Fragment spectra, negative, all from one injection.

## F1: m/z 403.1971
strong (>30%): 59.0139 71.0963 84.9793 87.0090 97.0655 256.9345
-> Composition C19H31O9-; not identified further. This scan alone may not settle the call. (p = 0.91) The spectrum may be mixed. tR 26.6 min. Energy setting: 30.

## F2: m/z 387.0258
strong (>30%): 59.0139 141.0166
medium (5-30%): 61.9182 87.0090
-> Probably not a sample metabolite as such: salt cluster ion, C10H15O10Na4-. (p = 0.83) The spectrum may be mixed. tR 26.6 min. Energy setting: 30.

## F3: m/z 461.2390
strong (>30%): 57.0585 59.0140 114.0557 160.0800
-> Best ion formula, uncertain: C22H37O10-. This scan alone may not settle the call. Much of the strong signal is not assigned to this ion. The spectrum may be mixed. tR 26.6 min. Energy setting: 30.

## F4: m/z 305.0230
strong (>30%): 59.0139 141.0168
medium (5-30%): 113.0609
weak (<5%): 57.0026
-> Probably not a sample metabolite as such: salt cluster ion, C8H12O8Na3-. (p = 0.97). tR 26.6 min. Energy setting: 30.

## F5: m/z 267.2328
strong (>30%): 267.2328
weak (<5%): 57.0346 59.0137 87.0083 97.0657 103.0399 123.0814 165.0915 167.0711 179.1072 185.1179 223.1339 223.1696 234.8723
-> Composition C17H31O2-; not identified further. This scan alone may not settle the call. tR 26.6 min. Energy setting: 30.

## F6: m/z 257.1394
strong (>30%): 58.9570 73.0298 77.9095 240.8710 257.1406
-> Composition C13H21O5-; not identified further. This scan alone may not settle the call. The spectrum may be mixed. tR 26.6 min. Energy setting: 30.

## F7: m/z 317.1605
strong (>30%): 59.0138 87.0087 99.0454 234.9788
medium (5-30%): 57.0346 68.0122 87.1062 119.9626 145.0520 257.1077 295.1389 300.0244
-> Composition C15H25O7-; not identified further. This scan alone may not settle the call. (p = 0.93). tR 26.6 min. Energy setting: 30.

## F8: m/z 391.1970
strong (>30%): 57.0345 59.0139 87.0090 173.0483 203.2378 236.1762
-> Composition C18H31O9-; not identified further. This scan alone may not settle the call. (p = 0.90). tR 26.6 min. Energy setting: 30.

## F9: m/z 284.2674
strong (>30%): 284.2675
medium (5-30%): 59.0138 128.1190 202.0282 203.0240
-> Best ion formula, uncertain: C18H35O2-. The selected precursor is its M+1 isotope peak. tR 26.6 min. Energy setting: 30.

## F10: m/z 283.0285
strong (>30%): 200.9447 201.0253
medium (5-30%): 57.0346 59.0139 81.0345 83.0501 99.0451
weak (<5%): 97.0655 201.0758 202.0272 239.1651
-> Unassigned. The spectrum may be mixed. tR 26.6 min. Energy setting: 30.

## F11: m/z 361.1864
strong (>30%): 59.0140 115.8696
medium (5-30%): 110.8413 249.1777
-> Best ion formula, uncertain: C17H29O8-. (p = 0.85) The spectrum may be mixed. tR 26.6 min. Energy setting: 30.

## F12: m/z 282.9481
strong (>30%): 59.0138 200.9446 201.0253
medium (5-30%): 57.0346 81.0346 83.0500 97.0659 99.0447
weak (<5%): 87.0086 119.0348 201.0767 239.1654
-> No confident match or formula. The spectrum may be mixed. tR 26.6 min. Energy setting: 30.

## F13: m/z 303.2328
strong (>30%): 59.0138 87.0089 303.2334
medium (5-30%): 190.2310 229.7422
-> Composition C20H31O2-; not identified further. This scan alone may not settle the call. (p = 0.96) The spectrum may be mixed. tR 26.6 min. Energy setting: 30.

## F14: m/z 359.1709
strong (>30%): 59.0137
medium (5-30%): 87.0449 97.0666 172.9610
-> Best ion formula, uncertain: C17H27O8-. (p = 0.85) The spectrum may be mixed. tR 26.6 min. Energy setting: 30.

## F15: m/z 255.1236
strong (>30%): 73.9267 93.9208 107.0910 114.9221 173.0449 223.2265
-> Best ion formula, uncertain: C13H19O5-. This scan alone may not settle the call. The spectrum may be mixed. tR 26.6 min. Energy setting: 30.

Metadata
Species: Caenorhabditis elegans
MS platform: Thermo Orbitrap ID-X Tribrid
Study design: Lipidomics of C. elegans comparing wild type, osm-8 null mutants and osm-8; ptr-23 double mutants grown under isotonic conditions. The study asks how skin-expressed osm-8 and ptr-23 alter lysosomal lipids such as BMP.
Medium: NGM plates with OP50, 51 mM NaCl
Genotype: wild type
Method: negative mode lipidomics, C18
Time: day 1 adult
Material: whole worms (day 1 adults)
Title: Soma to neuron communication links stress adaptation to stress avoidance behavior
